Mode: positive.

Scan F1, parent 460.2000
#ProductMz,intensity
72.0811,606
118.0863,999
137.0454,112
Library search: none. Candidate ion formulas, none certain: C17H34NO13+ (score 0.27, explains 77%); C21H34NO8S+ (score 0.13, explains 77%). Low-mass fragments fit 118.0863 C5H12NO2+, 72.0811 C4H10N+. Observed at 0.4 min.

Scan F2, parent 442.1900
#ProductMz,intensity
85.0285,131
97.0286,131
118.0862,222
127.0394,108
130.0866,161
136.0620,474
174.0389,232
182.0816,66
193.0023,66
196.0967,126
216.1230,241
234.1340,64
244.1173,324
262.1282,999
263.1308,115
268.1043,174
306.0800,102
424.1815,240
Likely formula C17H31NO12 ([M+H]+, ion C17H32NO12+). Estimated probability 0.76. Observed at 0.4 min.
Peak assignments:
  85.0285 C4H5O2+
  97.0286 C5H5O2+
  118.0862 C5H12NO2+
  127.0394 C6H7O3+
  130.0866 C6H12NO2+
  174.0389 C6H8NO5+
  182.0816 C9H12NO3+
  196.0967 C10H14NO3+
  216.1230 C10H18NO4+
  234.1340 C10H20NO5+
  244.1173 C11H18NO5+
  262.1282 C11H20NO6+
  268.1043 C9H18NO8+
  424.1815 C17H30NO11+

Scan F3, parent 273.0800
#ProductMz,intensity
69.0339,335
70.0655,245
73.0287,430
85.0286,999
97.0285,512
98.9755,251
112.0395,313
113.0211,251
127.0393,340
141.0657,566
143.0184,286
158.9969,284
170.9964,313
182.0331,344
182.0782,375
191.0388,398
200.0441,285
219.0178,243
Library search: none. No confident formula. Low-mass fragments fit 85.0286 C4H5O2+, 73.0287 C3H5O2+, 70.0655 C4H8N+, 69.0339 C4H5O+. Possible markers: 70.0655 (proline immonium). Observed at 0.3 min.

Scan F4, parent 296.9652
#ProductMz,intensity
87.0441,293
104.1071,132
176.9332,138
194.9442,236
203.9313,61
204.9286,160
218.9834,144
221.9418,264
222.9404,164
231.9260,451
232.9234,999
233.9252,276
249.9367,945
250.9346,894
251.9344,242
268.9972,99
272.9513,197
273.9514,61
Likely inorganic or metal-containing ion. Estimated probability 0.80. Observed at 0.2 min.

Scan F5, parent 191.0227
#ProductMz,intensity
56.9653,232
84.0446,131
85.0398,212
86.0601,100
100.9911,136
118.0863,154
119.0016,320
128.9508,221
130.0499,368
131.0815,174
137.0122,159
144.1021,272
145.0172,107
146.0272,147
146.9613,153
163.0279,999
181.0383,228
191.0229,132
Likely calcium adduct ion: CaC5H11O5+. Estimated probability 0.58. Observed at 0.4 min.

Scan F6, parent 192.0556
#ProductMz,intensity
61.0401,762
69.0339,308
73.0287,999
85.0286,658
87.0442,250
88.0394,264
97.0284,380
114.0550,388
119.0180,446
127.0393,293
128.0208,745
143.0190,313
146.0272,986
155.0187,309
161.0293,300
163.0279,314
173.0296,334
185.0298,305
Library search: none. No confident formula. Low-mass fragments fit 114.0550 C5H8NO2+, 73.0287 C3H5O2+, 69.0339 C4H5O+. Observed at 0.3 min.

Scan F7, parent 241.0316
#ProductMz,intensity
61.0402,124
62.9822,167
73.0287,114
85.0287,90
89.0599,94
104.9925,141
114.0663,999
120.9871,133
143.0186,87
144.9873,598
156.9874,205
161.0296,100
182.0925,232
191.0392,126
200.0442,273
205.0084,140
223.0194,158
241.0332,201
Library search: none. No confident formula. Low-mass fragments fit 89.0599 C4H9O2+, 85.0287 C4H5O2+, 73.0287 C3H5O2+. Observed at 0.3 min.

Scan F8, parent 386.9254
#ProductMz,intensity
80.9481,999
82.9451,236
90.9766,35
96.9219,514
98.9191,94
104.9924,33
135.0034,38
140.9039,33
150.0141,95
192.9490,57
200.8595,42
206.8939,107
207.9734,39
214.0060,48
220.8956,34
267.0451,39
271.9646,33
Likely inorganic or metal-containing ion. Estimated probability 0.80. Observed at 0.3 min.

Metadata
Source: Homo sapiens
Mass spectrometer: Q Exactive
Sample: material: oral cavity swab; method: C18 reverse phase, positive ESI, Q Exactive; extract: ethanol-water (9:1); time: day 14
Accession: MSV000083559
